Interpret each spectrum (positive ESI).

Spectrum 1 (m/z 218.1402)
218.1399 (100, C11H16N5+ (precursor)), 136.0872 (35, C7H10N3+ (loss of C4H6N2)), 180.0767 (33), 95.0609 (31, C5H7N2+), 160.0871 (30, C9H10N3+ (loss of C2H6N2)), 71.0807 (27), 109.0763 (24, C6H9N2+), 81.0451 (23, C4H5N2+), 175.0976 (23, C9H11N4+ (loss of C2H5N)), 71.0842 (23)
Best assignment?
Tentative composition C11H16N5+. (p = 0.61). RT 596 s.
Structure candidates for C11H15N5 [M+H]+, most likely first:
2-(3,5-dimethyl-1-pyrazolyl)-N,6-dimethyl-4-pyrimidinamine, CNc1cc(C)nc(-n2nc(C)cc2C)n1: 15%
something else: 85%

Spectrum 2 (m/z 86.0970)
86.0969 (100, C5H12N+ (precursor)), 58.0659 (74, C3H8N+ (loss of C2H4)), 69.0705 (22, C5H9+ (loss of NH3)), 69.0535 (13), 69.0579 (13), 71.0609 (10), 55.0186 (8), 68.0502 (8), 69.0341 (6), 59.0692 (6)
What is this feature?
Likely formula C5H11N ([M+H]+, ion C5H12N+). (p = 0.78). RT 596 s.
Structure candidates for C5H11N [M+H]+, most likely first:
pentan-3-imine, CCC(=N)CC: 6%
pentan-2-imine, CCCC(C)=N: 4%
something else: 90%

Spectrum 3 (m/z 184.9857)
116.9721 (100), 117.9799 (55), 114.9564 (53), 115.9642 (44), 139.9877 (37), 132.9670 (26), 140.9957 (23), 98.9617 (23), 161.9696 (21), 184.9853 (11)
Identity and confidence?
Likely inorganic or metal-containing ion. (p = 0.80). RT 608 s.

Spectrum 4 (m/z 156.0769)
110.0715 (100, C5H8N3+ (loss of CH2O2)), 69.0453 (52, C3H5N2+ (loss of C3H5NO2)), 156.0806 (26), 98.0479 (21), 98.0967 (17), 139.0743 (13, C6H9N3O+•), 70.0658 (11, C4H8N+ (loss of C2H2N2O2)), 97.0768 (11, C5H9N2+ (loss of CHNO2)), 114.0667 (10, C4H8N3O+ (loss of C2H2O)), 58.0658 (10, C3H8N+ (loss of C3H2N2O2))
Annotation?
Likely formula C6H9N3O2 ([M+H]+, ion C6H10N3O2+). (p = 0.85). RT 606 s.
Structure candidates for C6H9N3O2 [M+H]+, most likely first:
histidine, NC(Cc1c[nH]cn1)C(=O)O: 13%
3-(1-Pyrazolyl)-alanine, NC(Cn1cccn1)C(=O)O: 7%
2-(pyrazol-1-ylamino)propanoic acid, CC(Nn1cccn1)C(=O)O: 7%
something else: 73%

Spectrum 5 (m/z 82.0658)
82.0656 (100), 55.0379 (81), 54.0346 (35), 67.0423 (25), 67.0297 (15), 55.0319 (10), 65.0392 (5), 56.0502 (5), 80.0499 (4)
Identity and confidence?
Likely formula C5H7N ([M+H]+, ion C5H8N+). RT 605 s.

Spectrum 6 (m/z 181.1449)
116.9721 (100), 99.0557 (89), 181.1444 (70, C9H17N4+ (precursor)), 139.0979 (54, C6H11N4+ (loss of C3H6)), 139.9883 (53), 123.0916 (48, C7H11N2+ (loss of C2H6N2)), 138.1023 (46, C7H12N3+ (loss of C2H5N)), 122.0712 (40, C6H8N3+ (loss of C3H9N)), 164.1178 (35, C9H14N3+ (loss of NH3)), 98.0719 (32, C4H8N3+ (loss of C5H9N))
Annotation?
Tentative composition C9H17N4+. (p = 0.68). RT 598 s.

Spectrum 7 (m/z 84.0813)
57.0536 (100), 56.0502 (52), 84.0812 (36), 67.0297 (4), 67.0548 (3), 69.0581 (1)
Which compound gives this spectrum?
Likely formula C5H9N ([M+H]+, ion C5H10N+). RT 600 s.

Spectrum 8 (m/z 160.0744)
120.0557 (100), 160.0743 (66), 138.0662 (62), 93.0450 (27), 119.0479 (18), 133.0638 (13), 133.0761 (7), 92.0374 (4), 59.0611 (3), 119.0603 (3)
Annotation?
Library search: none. No formula scored well. Precursor loses HCN to 133.0638. Small ions: 120.0557 C6H6N3+, 93.0450 C5H5N2+. RT 599 s.

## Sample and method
Acquired on: Q Exactive Plus
Extract: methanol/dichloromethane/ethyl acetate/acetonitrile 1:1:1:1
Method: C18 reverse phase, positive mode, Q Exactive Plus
State: CA
Setting: city: Rio Linda
Material: backyard soil
Study: Universtiy of Oklahoma USA soils 2019
Keywords: soil, citizen science
